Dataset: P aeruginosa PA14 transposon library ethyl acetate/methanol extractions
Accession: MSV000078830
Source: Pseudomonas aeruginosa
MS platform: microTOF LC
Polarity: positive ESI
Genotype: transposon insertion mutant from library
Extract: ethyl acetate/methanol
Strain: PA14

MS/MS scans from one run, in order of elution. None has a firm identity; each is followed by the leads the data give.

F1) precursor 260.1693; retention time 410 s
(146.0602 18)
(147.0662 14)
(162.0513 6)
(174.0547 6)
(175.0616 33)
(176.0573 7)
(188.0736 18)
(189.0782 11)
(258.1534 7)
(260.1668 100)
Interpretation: Likely formula C16H21NO2 ([M+H]+, ion C16H22NO2+).
Possible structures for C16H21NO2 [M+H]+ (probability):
2-heptyl-3-hydroxy-4(1H)-Quinolone, CCCCCCCc1nc2ccccc2c(O)c1O: 0.38
other: 0.62
Annotated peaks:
260.1668: C16H22NO2+ precursor
174.0547: C10H8NO2+ (C6H14 lost)
146.0602: C9H8NO+

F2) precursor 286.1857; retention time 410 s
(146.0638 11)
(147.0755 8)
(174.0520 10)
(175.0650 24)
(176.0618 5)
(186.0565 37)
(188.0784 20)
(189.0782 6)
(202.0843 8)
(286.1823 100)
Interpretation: Likely calcium adduct ion: CaC17H28N+. A better scan would help confirm this.

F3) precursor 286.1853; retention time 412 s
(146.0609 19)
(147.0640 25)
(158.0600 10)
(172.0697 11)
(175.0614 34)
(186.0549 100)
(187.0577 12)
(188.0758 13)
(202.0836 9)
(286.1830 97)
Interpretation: Likely formula C18H23NO2 ([M+H]+, ion C18H24NO2+).
Possible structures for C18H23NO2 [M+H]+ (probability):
1-hydroxy-2-(non-1-en-1-yl)quinolin-4-one, CCCCCCCC=Cc1cc(=O)c2ccccc2n1O: 0.18
other: 0.82
Annotated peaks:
286.1830: C18H24NO2+ precursor
186.0549: C11H8NO2+
158.0600: C10H8NO+
146.0609: C9H8NO+

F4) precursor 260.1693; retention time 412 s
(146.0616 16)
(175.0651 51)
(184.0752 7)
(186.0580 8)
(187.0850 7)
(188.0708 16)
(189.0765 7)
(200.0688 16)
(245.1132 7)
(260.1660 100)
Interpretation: Likely calcium adduct ion: CaC15H26N+. A better scan would help confirm this.

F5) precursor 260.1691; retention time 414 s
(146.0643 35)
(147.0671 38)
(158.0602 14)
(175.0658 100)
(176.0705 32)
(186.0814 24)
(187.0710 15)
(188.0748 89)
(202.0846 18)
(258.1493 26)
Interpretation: Likely calcium adduct ion: CaC15H26N+. A better scan would help confirm this.

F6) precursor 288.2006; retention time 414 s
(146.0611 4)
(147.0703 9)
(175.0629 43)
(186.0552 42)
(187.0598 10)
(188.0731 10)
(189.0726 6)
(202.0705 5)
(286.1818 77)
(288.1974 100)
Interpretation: Likely calcium adduct ion: CaC17H30N+.

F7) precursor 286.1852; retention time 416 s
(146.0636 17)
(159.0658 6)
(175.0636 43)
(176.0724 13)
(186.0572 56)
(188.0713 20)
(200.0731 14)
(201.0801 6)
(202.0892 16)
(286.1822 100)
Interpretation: Likely calcium adduct ion: CaC15H29NNa+.

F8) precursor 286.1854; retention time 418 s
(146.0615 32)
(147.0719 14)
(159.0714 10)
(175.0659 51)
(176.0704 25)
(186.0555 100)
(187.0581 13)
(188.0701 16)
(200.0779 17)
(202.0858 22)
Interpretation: Likely formula C18H23NO2 ([M+H]+, ion C18H24NO2+).
Possible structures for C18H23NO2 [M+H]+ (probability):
1-hydroxy-2-(non-1-en-1-yl)quinolin-4-one, CCCCCCCC=Cc1cc(=O)c2ccccc2n1O: 0.18
other: 0.82
Annotated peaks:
202.0858: C12H12NO2+ (C6H12 lost)
188.0701: C11H10NO2+ (C7H14 lost)
186.0555: C11H8NO2+
146.0615: C9H8NO+

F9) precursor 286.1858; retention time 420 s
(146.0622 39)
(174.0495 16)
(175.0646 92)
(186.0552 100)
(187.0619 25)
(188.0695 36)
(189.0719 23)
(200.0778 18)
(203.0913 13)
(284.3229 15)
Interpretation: Likely calcium adduct ion: CaC15H29NNa+.

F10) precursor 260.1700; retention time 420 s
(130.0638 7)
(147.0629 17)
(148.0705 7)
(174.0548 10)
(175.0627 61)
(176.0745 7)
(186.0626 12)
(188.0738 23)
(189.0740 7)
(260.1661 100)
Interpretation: Likely calcium adduct ion: CaC15H26N+. A better scan would help confirm this.

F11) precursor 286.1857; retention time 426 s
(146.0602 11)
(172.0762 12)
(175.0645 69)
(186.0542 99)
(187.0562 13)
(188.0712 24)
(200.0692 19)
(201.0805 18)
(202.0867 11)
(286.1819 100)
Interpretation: Likely calcium adduct ion: CaC15H29NNa+.

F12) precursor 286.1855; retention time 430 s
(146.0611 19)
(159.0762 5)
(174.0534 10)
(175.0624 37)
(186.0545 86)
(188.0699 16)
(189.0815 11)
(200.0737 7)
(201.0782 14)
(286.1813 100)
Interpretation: Likely calcium adduct ion: CaC15H29NNa+.

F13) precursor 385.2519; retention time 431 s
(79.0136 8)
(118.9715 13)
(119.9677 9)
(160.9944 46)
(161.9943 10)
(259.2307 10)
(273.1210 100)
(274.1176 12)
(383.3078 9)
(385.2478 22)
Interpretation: Ion formula probably C19H37N4S2+.
Possible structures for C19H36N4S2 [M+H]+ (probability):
6-(dioctylamino)-1H-1,3,5-triazine-2,4-dithione, CCCCCCCCN(CCCCCCCC)c1nc(=S)[nH]c(=S)[nH]1: 0.10
6-[bis(2-ethylhexyl)amino]-1H-1,3,5-triazine-2,4-dithione, CCCCC(CC)CN(CC(CC)CCCC)c1nc(=S)[nH]c(=S)[nH]1: 0.06
other: 0.84
Annotated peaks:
385.2478: C19H37N4S2+ precursor
273.1210: C11H21N4S2+
118.9715: C2H3N2S2+

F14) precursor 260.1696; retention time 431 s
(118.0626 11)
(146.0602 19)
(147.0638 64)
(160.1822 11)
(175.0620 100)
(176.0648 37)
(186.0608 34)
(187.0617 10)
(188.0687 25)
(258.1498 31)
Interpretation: Likely calcium adduct ion: CaC15H26N+. A better scan would help confirm this.

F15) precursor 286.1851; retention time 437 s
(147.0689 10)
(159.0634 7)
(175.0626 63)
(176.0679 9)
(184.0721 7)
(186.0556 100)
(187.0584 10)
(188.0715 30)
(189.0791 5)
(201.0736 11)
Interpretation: Likely calcium adduct ion: CaC15H29NNa+.
